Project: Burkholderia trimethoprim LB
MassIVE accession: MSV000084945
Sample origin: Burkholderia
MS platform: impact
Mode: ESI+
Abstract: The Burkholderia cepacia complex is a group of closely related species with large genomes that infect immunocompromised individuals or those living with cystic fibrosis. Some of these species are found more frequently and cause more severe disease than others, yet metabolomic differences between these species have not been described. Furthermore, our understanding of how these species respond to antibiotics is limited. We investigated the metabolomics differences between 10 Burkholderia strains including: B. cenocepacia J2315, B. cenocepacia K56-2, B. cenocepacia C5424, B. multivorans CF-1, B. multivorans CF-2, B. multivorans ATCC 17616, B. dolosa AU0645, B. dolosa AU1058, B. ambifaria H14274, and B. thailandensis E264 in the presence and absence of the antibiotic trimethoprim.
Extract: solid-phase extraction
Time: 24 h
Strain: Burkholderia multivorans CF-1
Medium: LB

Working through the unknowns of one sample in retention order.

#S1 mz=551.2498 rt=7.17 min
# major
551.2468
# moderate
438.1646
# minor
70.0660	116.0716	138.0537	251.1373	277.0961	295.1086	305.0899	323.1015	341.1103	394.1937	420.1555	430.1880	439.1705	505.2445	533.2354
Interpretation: Ion C27H36N4NaO7+, likely [M+Na]+ of C27H36N4O7; structure open. A better scan would help confirm this.
Peaks: 551.2468 C27H36N4NaO7+ precursor; 505.2445 C26H34N4NaO5+ (loss of CH2O2); 438.1646 C21H25N3NaO6+ (loss of C6H11NO); 430.1880 C23H28NO7+ (loss of C4H8N3Na); 341.1103 C13H17N4O7+; 323.1015 C16H16N2NaO4+; 305.0899 C16H14N2NaO3+; 295.1086 C17H15N2O3+; 277.0961 C15H14N2NaO2+; 251.1373 C11H20N2NaO3+; 116.0716 C5H10NO2+; 70.0660 C4H8N+

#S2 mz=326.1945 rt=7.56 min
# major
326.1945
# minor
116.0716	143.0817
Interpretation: Ion C15H29NNaO5+, likely [M+Na]+ of C15H29NO5; structure open. Likely class: Carboxylic acids and derivatives. Another ion of the same compound would help confirm this.
Peaks: 326.1945 C15H29NNaO5+ precursor; 116.0716 C5H10NO2+

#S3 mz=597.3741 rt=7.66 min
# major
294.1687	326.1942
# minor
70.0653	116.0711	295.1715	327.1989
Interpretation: Small ions: 116.0711 C5H10NO2+, 70.0653 C4H8N+. Formula: undetermined. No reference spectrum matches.

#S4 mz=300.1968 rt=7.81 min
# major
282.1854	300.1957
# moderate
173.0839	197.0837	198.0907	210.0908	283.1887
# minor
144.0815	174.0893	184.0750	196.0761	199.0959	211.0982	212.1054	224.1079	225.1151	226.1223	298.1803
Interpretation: Best ion formula, uncertain: C19H26NO2+. The call may need more than this one scan.
Peaks: 300.1957 C19H26NO2+ precursor; 282.1854 C19H24NO+ (loss of H2O); 226.1223 C15H16NO+ (loss of C4H10O); 197.0837 C13H11NO+•; 173.0839 C11H11NO+•; 144.0815 C10H10N+ (loss of C9H16O2)
Candidates for C19H25NO2 [M+H]+, with the chance of each: 2-[(E)-1-hydroxynon-2-enyl]-3-methyl-1H-quinolin-4-one, CCCCCCC=CC(O)c1[nH]c2ccccc2c(=O)c1C 0.24; none of these 0.76

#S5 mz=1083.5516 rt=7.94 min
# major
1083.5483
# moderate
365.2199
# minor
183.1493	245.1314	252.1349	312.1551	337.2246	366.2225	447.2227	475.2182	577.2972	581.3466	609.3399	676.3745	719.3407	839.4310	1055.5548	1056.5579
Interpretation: Best ion formula, uncertain: C55H75N10O13+.
Peaks: 1083.5483 C55H75N10O13+ precursor; 337.2246 C17H29N4O3+; 252.1349 C12H18N3O3+; 183.1493 C10H19N2O+

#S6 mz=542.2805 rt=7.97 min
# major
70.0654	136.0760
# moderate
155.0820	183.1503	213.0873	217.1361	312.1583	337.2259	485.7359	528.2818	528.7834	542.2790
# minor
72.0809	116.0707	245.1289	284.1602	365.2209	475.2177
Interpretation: Small ions: 155.0820 C7H11N2O2+, 136.0760 C8H10NO+, 116.0707 C5H10NO2+, 72.0809 C4H10N+, 70.0654 C4H8N+. Often a marker: 136.0760 (tyrosine immonium), 70.0654 (proline immonium); isomers are possible. Formula: undetermined. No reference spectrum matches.

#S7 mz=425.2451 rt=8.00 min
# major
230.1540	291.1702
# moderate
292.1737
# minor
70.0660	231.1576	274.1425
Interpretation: Best ion formula, uncertain: C25H33N2O4+.
Peaks: 291.1702 C16H23N2O3+ (loss of C9H10O); 230.1540 C15H20NO+ (loss of C10H13NO3); 70.0660 C4H8N+

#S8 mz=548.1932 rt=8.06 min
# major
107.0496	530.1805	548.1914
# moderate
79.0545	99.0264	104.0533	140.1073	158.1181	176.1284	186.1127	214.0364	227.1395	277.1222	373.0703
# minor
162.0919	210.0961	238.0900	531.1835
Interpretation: Ion C23H38N3O6S3+, likely [M+H]+ of C23H37N3O6S3; structure open. Likely class: Peptidomimetics.
Peaks: 548.1914 C23H38N3O6S3+ precursor; 238.0900 C12H16NO2S+; 227.1395 C11H19N2O3+; 214.0364 C9H12NOS2+; 210.0961 C11H16NOS+; 186.1127 C9H16NO3+; 176.1284 C8H18NO3+; 162.0919 C10H12NO+; 158.1181 C8H16NO2+; 140.1073 C8H14NO+; 107.0496 C7H7O+; 104.0533 C4H10NS+; 99.0264 C5H7S+; 79.0545 C6H7+

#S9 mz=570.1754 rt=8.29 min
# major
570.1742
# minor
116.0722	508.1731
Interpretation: Best ion formula, uncertain: C23H37N3NaO6S3+. A better scan would help confirm this.

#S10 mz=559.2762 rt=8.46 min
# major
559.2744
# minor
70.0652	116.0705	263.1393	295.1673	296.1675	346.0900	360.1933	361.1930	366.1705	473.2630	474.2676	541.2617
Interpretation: Best ion formula, uncertain: C23H39N6O10+. The call may need more than this one scan.
Peaks: 559.2744 C23H39N6O10+ precursor; 541.2617 C23H37N6O9+ (loss of H2O); 473.2630 C21H37N4O8+ (loss of C2H2N2O2); 361.1930 C11H29N4O9+ (loss of C12H10N2O); 360.1933 C19H26N3O4+ (loss of C4H13N3O6); 295.1673 C16H19N6+; 263.1393 C14H19N2O3+; 116.0705 C5H10NO2+; 70.0652 C4H8N+

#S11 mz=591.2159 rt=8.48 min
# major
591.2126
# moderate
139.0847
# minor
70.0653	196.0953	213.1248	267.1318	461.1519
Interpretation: Small ions: 70.0653 C4H8N+. Often a marker: 70.0653 (proline immonium); isomers are possible. Tentative formulas, best first: C30H36N2NaO7S+, score 0.10. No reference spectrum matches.

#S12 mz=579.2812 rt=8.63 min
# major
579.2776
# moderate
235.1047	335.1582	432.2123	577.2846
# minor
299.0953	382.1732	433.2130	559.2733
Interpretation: Ion C29H40N4NaO7+, likely [M+Na]+ of C29H40N4O7; structure open. Another ion of the same compound would help confirm this.
Peaks: 579.2776 C29H40N4NaO7+ precursor; 432.2123 C20H31N3NaO6+ (loss of C9H9NO); 335.1582 C15H24N2NaO5+; 299.0953 C20H13NO2+•; 235.1047 C7H15N4O5+

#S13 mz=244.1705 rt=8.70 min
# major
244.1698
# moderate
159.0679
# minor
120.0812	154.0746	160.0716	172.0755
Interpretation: Tentatively HHQ, CCCCCCCc1cc(=O)c2ccccc2[nH]1 (C16H21NO, [M+H]+). Likely class: Quinolines and derivatives.
Peaks: 244.1698 C16H22NO+ precursor; 172.0755 C11H10NO+ (loss of C5H12); 159.0679 C10H9NO+•; 120.0812 C8H10N+ (loss of C8H12O)
Candidates for C16H21NO [M+H]+, with the chance of each: HHQ, CCCCCCCc1cc(=O)c2ccccc2[nH]1 0.67; 2-(5-methylhexyl)-1H-quinolin-4-one, CC(C)CCCCc1cc(=O)c2ccccc2[nH]1 0.24; none of these 0.09

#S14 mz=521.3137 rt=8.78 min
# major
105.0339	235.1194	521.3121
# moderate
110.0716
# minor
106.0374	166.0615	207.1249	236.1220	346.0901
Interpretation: Small ions: 110.0716 C5H8N3+. Often a marker: 110.0716 (histidine immonium); isomers are possible. Tentative formulas, best first: C30H41N4O4+, score 0.13. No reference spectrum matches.

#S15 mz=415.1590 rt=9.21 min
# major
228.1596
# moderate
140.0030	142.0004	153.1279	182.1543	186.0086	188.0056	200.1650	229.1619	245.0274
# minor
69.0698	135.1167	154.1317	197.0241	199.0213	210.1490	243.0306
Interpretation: Small ions: 153.1279 C10H17O+, 135.1167 C10H15+. Formula: undetermined. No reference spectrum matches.

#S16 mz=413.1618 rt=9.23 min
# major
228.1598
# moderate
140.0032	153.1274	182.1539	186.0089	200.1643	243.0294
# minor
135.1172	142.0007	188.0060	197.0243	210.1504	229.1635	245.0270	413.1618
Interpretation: Small ions: 153.1274 C10H17O+, 135.1172 C10H15+. Formula: undetermined. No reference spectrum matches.

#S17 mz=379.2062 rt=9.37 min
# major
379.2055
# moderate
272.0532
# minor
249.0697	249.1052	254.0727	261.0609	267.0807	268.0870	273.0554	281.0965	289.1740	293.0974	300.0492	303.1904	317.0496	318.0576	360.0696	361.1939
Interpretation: Best ion formula, uncertain: C20H31N2O3S+. A better scan would help confirm this.

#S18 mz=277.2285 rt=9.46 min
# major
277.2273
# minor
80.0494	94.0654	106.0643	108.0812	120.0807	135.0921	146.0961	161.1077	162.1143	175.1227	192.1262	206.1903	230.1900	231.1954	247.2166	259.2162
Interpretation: Best ion formula, uncertain: C17H29N2O+.
Peaks: 277.2273 C17H29N2O+ precursor; 247.2166 C16H27N2+ (loss of CH2O); 230.1900 C16H24N+ (loss of CH5NO); 206.1903 C14H24N+ (loss of C3H5NO); 192.1262 C11H16N2O+•; 175.1227 C11H15N2+ (loss of C6H14O); 161.1077 C10H13N2+ (loss of C7H16O); 146.0961 C10H12N+ (loss of C7H17NO); 135.0921 C8H11N2+ (loss of C9H18O); 120.0807 C8H10N+ (loss of C9H19NO); 108.0812 C7H10N+ (loss of C10H19NO); 94.0654 C6H8N+ (loss of C11H21NO); 80.0494 C5H6N+ (loss of C12H23NO)

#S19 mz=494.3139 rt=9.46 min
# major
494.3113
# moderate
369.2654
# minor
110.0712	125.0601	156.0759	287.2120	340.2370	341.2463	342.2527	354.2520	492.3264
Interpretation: Small ions: 125.0601 C7H9O2+, 110.0712 C5H8N3+. Often a marker: 110.0712 (histidine immonium); isomers are possible. Formula: undetermined. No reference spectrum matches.

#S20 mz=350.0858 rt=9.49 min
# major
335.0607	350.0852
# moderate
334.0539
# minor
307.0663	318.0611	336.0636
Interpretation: Ion C20H16NO3S+, likely [M+H]+ of C20H15NO3S; structure open.

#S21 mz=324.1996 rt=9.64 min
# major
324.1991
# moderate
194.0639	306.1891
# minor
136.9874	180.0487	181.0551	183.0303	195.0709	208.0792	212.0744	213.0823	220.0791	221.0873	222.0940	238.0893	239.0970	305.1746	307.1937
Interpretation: Best ion formula, uncertain: C18H30NO2S+.
Peaks: 324.1991 C18H30NO2S+ precursor; 306.1891 C18H28NOS+ (loss of H2O); 238.0893 C12H16NO2S+ (loss of C6H14); 221.0873 C12H15NOS+•; 213.0823 C10H15NO2S+•; 212.0744 C10H14NO2S+ (loss of C8H16); 208.0792 C11H14NOS+ (loss of C7H16O); 195.0709 C10H13NOS+•; 194.0639 C10H12NOS+ (loss of C8H18O); 181.0551 C9H11NOS+•; 180.0487 C9H10NOS+ (loss of C9H20O)

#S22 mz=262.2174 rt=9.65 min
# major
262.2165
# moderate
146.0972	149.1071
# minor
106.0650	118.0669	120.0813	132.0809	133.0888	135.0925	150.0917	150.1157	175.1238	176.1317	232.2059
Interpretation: Best ion formula, uncertain: C17H28NO+.
Peaks: 262.2165 C17H28NO+ precursor; 232.2059 C16H26N+ (loss of CH2O); 150.0917 C9H12NO+ (loss of C8H16); 146.0972 C10H12N+ (loss of C7H16O); 132.0809 C9H10N+ (loss of C8H18O); 120.0813 C8H10N+ (loss of C9H18O); 106.0650 C7H8N+ (loss of C10H20O)

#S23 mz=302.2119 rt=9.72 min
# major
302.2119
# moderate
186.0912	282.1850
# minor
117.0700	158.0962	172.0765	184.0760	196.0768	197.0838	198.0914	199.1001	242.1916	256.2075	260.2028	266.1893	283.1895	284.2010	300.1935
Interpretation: Neutral losses: H2O to 284.2010, 2 H2O to 266.1893. Tentative formulas, best first: C19H28NO2+, score 0.90. The first would be C19H27NO2 as [M+H]+. If C19H28NO2+: peaks explained: 284.2010 C19H26NO+, 256.2075 C18H26N+, 242.1916 C17H24N+, 186.0912 C12H12NO+, 172.0765 C11H10NO+, 158.0962 C11H12N+, 117.0700 C9H9+. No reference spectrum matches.

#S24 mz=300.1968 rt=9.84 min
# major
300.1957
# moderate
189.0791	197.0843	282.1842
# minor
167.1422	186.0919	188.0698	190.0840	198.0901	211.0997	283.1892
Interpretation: Ion C19H26NO2+, likely [M+H]+ of C19H25NO2; structure open. Likely class: Quinolines and derivatives. A better scan would help confirm this.
Peaks: 300.1957 C19H26NO2+ precursor; 211.0997 C14H13NO+•; 197.0843 C13H11NO+•; 189.0791 C11H11NO2+•; 186.0919 C12H12NO+ (loss of C7H14O)
Candidates for C19H25NO2 [M+H]+, with the chance of each: 1-hydroxy-3-methyl-2-[(E)-non-2-enyl]quinolin-4-one, CCCCCCC=CCc1c(C)c(=O)c2ccccc2n1O 0.30; 2-[(E)-1-hydroxynon-2-enyl]-3-methyl-1H-quinolin-4-one, CCCCCCC=CC(O)c1[nH]c2ccccc2c(=O)c1C 0.11; none of these 0.59

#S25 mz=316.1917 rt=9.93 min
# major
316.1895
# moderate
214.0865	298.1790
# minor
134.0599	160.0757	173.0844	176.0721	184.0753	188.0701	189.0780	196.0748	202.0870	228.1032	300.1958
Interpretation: Small ions: 160.0757 C10H10NO+, 134.0599 C8H8NO+. Formula: undetermined. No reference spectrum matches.
